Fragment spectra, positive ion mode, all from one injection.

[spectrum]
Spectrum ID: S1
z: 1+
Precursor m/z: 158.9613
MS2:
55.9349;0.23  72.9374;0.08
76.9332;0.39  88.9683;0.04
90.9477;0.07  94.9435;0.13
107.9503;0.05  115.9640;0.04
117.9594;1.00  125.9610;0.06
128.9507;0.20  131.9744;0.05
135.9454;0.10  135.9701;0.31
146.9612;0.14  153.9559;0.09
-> Reads as inorganic or metal-containing ion. (p = 0.80). Eluted at 367 s.

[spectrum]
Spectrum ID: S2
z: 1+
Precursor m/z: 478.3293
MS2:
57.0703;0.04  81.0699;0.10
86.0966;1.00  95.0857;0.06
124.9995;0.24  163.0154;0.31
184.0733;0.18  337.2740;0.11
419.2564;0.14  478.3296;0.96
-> Likely the lipid LPC 16:0 (C24H50NO7P, [M+H-H2O]+). (p = 0.79). Eluted at 368 s.
Peaks: 57.0703 = C4H9+; 81.0699 = C6H9+; 86.0966 = C5H12N+; 95.0857 = C7H11+; 124.9995 = C2H6O4P+; 163.0154 = C5H8O4P+; 184.0733 = C5H15NO4P+; 337.2740 = C21H37O3+; 419.2564 = C21H40O6P+ (C3H9N lost); 478.3296 = precursor

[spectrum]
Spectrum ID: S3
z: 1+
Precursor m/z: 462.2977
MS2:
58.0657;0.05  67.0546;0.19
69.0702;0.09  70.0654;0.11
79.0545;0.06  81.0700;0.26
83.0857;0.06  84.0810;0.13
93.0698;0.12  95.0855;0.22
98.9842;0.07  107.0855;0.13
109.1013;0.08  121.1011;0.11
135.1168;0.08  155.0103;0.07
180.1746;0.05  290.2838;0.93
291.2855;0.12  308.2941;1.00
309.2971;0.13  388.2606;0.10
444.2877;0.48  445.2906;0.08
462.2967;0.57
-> Likely the lipid LPE O-18:3 (C23H44NO6P, [M+H]+). (p = 0.85). Eluted at 369 s.
Peaks: 58.0657 = C3H8N+; 67.0546 = C5H7+; 69.0702 = C5H9+; 70.0654 = C4H8N+; 79.0545 = C6H7+; 81.0700 = C6H9+; 83.0857 = C6H11+; 84.0810 = C5H10N+; 93.0698 = C7H9+; 95.0855 = C7H11+; 98.9842 = H4O4P+; 107.0855 = C8H11+; 109.1013 = C8H13+; 121.1011 = C9H13+; 135.1168 = C10H15+; 155.0103 = C3H8O5P+; 180.1746 = C12H22N+; 290.2838 = C20H36N+; 308.2941 = C20H38NO+; 388.2606 = C20H39NO4P+ (C3H6O2 lost); 444.2877 = C23H43NO5P+ (H2O lost); 462.2967 = precursor

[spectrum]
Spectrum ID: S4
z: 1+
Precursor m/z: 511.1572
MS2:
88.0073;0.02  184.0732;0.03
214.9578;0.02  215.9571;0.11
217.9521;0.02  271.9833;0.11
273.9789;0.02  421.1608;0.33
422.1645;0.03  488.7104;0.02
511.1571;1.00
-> Likely formula C25H28O10 ([M+Na]+, ion C25H28NaO10+). (p = 0.76). Eluted at 370 s.
Peaks: 421.1608 = C23H26NaO6+ (C2H2O4 lost); 511.1571 = precursor

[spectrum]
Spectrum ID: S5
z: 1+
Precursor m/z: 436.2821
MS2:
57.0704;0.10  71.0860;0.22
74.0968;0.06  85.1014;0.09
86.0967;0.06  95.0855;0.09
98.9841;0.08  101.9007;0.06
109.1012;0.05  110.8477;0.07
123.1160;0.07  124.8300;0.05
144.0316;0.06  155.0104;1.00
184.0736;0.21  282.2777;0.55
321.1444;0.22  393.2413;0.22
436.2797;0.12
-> Likely the lipid LPE 16:0 (C21H44NO7P, [M+H-H2O]+). (p = 0.70). Eluted at 371 s.
Peaks: 57.0704 = C4H9+; 71.0860 = C5H11+; 74.0968 = C4H12N+; 85.1014 = C6H13+; 86.0967 = C5H12N+; 95.0855 = C7H11+; 98.9841 = H4O4P+; 109.1012 = C8H13+; 123.1160 = C9H15+; 155.0104 = C3H8O5P+; 184.0736 = C5H15NO4P+; 393.2413 = C19H38O6P+ (C2H5N lost); 436.2797 = precursor

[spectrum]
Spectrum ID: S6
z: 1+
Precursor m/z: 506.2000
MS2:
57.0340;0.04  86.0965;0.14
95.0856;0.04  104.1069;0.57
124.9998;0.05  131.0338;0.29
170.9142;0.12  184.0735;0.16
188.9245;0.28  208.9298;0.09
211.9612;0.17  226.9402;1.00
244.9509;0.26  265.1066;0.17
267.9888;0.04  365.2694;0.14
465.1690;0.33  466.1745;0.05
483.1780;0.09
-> Tentative composition C25H32NO10+. This scan alone may not settle the call. Some main peaks are unassigned, so the spectrum may be mixed. Eluted at 371 s.

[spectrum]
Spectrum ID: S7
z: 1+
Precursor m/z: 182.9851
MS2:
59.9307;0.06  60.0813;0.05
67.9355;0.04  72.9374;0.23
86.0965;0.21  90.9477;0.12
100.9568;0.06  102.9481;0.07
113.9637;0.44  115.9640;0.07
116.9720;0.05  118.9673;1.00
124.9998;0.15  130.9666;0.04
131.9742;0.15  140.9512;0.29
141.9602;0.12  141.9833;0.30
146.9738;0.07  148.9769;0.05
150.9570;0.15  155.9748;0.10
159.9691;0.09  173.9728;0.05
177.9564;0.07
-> Reads as inorganic or metal-containing ion. (p = 0.80). Eluted at 372 s.

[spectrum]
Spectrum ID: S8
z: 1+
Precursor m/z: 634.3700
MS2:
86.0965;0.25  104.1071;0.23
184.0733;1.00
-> Likely formula C31H56NO10P ([M+H]+, ion C31H57NO10P+). (p = 0.72). Eluted at 373 s.
Peaks: 86.0965 = C5H12N+; 104.1071 = C5H14NO+; 184.0733 = C5H15NO4P+

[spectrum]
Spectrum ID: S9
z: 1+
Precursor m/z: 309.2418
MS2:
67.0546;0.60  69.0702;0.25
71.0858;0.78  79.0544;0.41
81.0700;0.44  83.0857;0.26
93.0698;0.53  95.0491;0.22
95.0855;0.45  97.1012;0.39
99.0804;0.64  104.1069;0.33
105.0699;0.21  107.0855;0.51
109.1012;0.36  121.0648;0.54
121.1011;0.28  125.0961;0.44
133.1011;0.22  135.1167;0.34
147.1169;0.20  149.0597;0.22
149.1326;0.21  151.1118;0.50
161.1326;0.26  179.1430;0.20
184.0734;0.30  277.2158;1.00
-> Neutral losses: CH4O to 277.2158. By mass alone: 161.1326 C12H17+, 151.1118 C10H15O+, 149.1326 C11H17+, 147.1169 C11H15+, 135.1167 C10H15+, 133.1011 C10H13+, 125.0961 C8H13O+, 121.1011 C9H13+, 121.0648 C8H9O+, 109.1012 C8H13+, 107.0855 C8H11+, 105.0699 C8H9+, 104.1069 C5H14NO+, 99.0804 C6H11O+, 97.1012 C7H13+, 95.0855 C7H11+, 95.0491 C6H7O+, 93.0698 C7H9+, 83.0857 C6H11+, 81.0700 C6H9+, 79.0544 C6H7+, 71.0858 C5H11+, 69.0702 C5H9+, 67.0546 C5H7+. No confident formula. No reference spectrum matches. Eluted at 375 s.

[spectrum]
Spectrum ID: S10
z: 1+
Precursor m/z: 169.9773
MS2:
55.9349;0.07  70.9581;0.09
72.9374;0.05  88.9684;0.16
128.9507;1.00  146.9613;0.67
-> Reads as inorganic or metal-containing ion. (p = 0.80). Eluted at 376 s.

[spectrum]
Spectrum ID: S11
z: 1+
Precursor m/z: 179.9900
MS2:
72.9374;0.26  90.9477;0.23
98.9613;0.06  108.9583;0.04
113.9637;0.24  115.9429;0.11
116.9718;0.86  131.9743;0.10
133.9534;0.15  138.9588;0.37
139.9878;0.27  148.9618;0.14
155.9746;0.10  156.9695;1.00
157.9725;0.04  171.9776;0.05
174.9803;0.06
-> Reads as inorganic or metal-containing ion. (p = 0.80). Eluted at 376 s.

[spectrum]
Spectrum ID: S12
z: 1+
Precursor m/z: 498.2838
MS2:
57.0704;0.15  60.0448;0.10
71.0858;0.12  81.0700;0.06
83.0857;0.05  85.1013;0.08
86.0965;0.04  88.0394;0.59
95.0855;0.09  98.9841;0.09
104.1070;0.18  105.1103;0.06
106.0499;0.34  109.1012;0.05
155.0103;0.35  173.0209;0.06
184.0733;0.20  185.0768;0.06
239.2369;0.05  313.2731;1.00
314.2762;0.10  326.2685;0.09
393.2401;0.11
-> Tentatively the lipid LPS 16:0 (C22H44NO9P, [M+H]+). (p = 0.61). Eluted at 377 s.
Peaks: 57.0704 = C4H9+; 60.0448 = C2H6NO+; 71.0858 = C5H11+; 81.0700 = C6H9+; 83.0857 = C6H11+; 85.1013 = C6H13+; 86.0965 = C5H12N+; 88.0394 = C3H6NO2+; 95.0855 = C7H11+; 98.9841 = H4O4P+; 104.1070 = C5H14NO+; 106.0499 = C3H8NO3+; 109.1012 = C8H13+; 155.0103 = C3H8O5P+; 173.0209 = C3H10O6P+; 184.0733 = C5H15NO4P+; 239.2369 = C16H31O+; 313.2731 = C19H37O3+; 326.2685 = C19H36NO3+; 393.2401 = C19H38O6P+

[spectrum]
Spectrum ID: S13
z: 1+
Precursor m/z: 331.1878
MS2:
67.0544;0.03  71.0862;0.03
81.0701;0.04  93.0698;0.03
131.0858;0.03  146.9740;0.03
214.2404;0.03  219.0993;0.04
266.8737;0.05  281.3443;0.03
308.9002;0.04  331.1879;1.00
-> Tentative composition C18H28NaO4+. (p = 0.50). Eluted at 377 s.
Peaks: 67.0544 = C5H7+; 71.0862 = C5H11+; 81.0701 = C6H9+; 93.0698 = C7H9+; 131.0858 = C10H11+; 219.0993 = C11H16NaO3+; 331.1879 = precursor

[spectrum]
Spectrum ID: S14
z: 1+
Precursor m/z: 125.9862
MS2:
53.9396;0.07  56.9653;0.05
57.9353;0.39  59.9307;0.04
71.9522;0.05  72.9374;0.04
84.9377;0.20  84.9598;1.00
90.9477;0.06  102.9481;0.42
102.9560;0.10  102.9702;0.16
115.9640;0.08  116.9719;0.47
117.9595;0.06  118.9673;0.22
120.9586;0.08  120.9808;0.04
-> Reads as inorganic or metal-containing ion. (p = 0.80). Eluted at 377 s.

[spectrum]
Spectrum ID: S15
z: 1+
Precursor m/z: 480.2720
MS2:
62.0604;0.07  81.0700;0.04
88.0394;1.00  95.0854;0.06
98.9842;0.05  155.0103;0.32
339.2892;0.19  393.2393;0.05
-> Tentative composition C22H43NO8P+. (p = 0.59). Eluted at 378 s.
Peaks: 62.0604 = C2H8NO+; 81.0700 = C6H9+; 88.0394 = C3H6NO2+; 95.0854 = C7H11+; 98.9842 = H4O4P+; 155.0103 = C3H8O5P+; 339.2892 = C21H39O3+; 393.2393 = C19H38O6P+ (C3H5NO2 lost)

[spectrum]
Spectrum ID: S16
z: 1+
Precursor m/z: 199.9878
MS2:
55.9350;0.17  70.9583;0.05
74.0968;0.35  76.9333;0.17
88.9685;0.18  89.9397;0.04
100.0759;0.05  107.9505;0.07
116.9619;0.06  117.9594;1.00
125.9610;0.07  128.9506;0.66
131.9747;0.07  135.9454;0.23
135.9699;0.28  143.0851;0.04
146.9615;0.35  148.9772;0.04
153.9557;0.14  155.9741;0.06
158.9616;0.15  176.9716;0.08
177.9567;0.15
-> Reads as inorganic or metal-containing ion. (p = 0.80). Eluted at 379 s.

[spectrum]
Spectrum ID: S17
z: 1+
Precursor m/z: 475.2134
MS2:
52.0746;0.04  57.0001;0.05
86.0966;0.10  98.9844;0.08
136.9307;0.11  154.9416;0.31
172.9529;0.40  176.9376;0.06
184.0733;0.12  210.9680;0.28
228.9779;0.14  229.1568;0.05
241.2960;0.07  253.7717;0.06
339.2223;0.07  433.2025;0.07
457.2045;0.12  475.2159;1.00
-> Neutral losses: H2O to 457.2045, C2H2O to 433.2025. By mass alone: 86.0966 C5H12N+. No confident formula. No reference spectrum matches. Eluted at 382 s.

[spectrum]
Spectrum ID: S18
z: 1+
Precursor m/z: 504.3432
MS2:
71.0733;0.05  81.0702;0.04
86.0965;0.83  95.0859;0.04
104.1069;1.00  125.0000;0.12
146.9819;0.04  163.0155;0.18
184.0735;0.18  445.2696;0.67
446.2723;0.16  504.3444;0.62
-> Likely the lipid LPC O-16:0 (C24H52NO6P, [M+Na]+). This ion alone may not settle the call. (p = 0.78). Eluted at 384 s.
Peaks: 81.0702 = C6H9+; 86.0965 = C5H12N+; 95.0859 = C7H11+; 104.1069 = C5H14NO+; 146.9819 = C2H5NaO4P+; 445.2696 = C21H43NaO6P+ (C3H9N lost); 504.3444 = precursor

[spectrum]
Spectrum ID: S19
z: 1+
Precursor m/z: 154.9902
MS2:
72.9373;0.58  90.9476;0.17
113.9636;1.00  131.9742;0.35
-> Reads as inorganic or metal-containing ion. (p = 0.80). Eluted at 384 s.

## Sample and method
Organism: Mus musculus
MS platform: Q Exactive
Sample metadata: sex: female; extract: methanol-water (1:1); material: kidney; method: C18 reverse phase, positive ESI, Q Exactive
Title: ABX 3D Mouse Plates 17-21
Keywords: Antibiotics, mouse models
